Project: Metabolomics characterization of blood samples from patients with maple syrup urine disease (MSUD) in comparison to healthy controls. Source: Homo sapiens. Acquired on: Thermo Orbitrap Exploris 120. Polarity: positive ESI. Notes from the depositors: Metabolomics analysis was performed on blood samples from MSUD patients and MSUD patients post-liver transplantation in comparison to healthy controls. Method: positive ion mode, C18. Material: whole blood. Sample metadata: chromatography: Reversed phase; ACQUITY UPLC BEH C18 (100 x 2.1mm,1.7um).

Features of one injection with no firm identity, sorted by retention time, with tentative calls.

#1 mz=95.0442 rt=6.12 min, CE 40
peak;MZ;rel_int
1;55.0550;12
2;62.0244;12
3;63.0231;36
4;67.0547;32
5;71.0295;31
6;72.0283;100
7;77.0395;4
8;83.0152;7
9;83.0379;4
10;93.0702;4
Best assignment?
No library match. No confident formula. The spectrum may be mixed.

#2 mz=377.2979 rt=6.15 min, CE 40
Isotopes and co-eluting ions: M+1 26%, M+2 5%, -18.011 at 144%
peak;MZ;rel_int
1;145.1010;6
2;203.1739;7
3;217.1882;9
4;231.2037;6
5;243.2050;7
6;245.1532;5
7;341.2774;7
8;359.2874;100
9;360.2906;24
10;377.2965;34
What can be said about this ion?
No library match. No confident formula. Mass differences fit H2O to 359.2874. Small ions: 145.1010 C11H13+.

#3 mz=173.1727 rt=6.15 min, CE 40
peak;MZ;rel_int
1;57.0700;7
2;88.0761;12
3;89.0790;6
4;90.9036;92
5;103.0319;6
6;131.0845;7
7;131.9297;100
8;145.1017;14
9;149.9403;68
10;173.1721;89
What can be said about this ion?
Tentative composition C10H22NO+. What was isolated is the M+1 isotope of that ion.
